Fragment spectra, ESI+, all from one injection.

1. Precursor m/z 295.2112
[59.0494,100] [C3H7O+]
[81.0702,16] [C6H9+]
[83.0491,15] [C5H7O+]
[95.0856,21] [C7H11+]
[97.0648,22] [C6H9O+]
[103.0755,35] [C5H11O2+]
[121.0648,14] [C8H9O+]
[123.0420,18]
[123.0805,23] [C8H11O+]
[125.0964,14] [C8H13O+]
[133.1012,16] [C10H13+]
[135.0805,18] [C9H11O+]
[139.0755,16] [C8H11O2+]
[151.0756,15] [C9H11O2+]
[181.0845,14]
[189.1277,16]
[203.1065,19]
[217.1221,40]
[231.1381,35]
[235.1333,30]
[249.0907,36]
[249.1484,33]
[259.1330,23]
[267.1378,21]
[277.1056,19]
[277.1234,16]
[277.1428,52]
[277.1582,14]
ID: Best ion formula, uncertain: C14H31O6+. (p = 0.54). tR 847 s.
Candidates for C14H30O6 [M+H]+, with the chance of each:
1,4-bis[2-(2-methoxyethoxy)ethoxy]butane, COCCOCCOCCCCOCCOCCOC (0.31)
CCCOCCOCCOCCOCCOCCOC (0.06)
COCCOCCOCCOCCOCCOC(C)C (0.04)
other (0.59)

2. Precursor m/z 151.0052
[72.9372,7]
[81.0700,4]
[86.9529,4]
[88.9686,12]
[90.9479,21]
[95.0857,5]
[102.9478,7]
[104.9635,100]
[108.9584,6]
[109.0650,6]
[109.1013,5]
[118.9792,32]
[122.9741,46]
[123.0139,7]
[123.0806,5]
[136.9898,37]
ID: Reads as inorganic or metal-containing ion. (p = 0.80). tR 854 s.

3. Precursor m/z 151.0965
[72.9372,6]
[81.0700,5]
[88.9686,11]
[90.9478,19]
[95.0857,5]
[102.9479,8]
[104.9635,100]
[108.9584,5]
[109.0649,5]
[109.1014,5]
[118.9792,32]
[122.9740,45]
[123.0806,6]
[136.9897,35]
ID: Likely formula C6H14O4 ([M+H]+, ion C6H15O4+). Much of the strong signal is not assigned to this ion. tR 856 s.

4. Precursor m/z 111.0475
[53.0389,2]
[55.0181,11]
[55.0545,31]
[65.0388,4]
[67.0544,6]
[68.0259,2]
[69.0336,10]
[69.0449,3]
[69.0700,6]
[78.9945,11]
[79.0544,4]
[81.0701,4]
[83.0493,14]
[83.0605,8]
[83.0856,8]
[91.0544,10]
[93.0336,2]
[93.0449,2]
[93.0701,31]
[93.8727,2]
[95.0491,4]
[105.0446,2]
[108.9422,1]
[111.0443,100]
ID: Not annotated. tR 857 s.

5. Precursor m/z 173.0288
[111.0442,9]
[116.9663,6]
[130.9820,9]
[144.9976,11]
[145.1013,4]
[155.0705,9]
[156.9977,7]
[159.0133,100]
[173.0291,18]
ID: Precursor loses C2H4 to 144.9976. Fragments with one fitting formula: 111.0442 C6H7O2+. tR 860 s.

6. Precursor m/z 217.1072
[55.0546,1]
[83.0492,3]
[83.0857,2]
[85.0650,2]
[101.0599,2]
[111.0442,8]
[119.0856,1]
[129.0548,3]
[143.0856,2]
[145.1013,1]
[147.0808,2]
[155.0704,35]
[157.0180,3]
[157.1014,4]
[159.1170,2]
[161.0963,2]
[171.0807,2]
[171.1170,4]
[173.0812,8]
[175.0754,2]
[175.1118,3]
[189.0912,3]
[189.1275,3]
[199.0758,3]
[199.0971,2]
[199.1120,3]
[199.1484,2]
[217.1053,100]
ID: Ranked ion formulas (unconfirmed): C10H17O5+ (score 0.73, explains 45%). If right, neutral C10H16O5, [M+H]+. If C10H17O5+: fragment formulas: 199.0971 C10H15O4+, 173.0812 C8H13O4+, 155.0704 C8H11O3+, 129.0548 C6H9O3+, 119.0856 C9H11+, 111.0442 C6H7O2+, 101.0599 C5H9O2+, 85.0650 C5H9O+, 83.0857 C6H11+, 83.0492 C5H7O+, 55.0546 C4H7+. tR 847 s.

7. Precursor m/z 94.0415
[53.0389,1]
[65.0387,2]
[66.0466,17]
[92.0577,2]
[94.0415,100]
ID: Precursor loses CO to 66.0466. Fragments with one fitting formula: 65.0387 C5H5+, 53.0389 C4H5+. tR 857 s.

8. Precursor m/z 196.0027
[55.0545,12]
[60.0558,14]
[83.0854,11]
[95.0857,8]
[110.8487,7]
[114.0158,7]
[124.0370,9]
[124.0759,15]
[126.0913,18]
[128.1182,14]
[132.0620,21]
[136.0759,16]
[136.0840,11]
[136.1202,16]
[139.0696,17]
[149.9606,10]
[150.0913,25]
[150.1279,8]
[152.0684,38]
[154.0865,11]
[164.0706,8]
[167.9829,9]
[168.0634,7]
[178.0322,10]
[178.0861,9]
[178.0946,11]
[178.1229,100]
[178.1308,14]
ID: Probably not a sample metabolite as such: iron adduct ion, FeC4H12O5+. A better scan would help confirm this. (p = 0.95). tR 849 s.

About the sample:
Acquired on: Q Exactive HF
Setting: river, Luxembourg monitoring
Material: river surface water
Extract: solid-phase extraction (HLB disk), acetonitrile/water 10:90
Method: LC-HRMS Q Exactive HF, positive mode
Data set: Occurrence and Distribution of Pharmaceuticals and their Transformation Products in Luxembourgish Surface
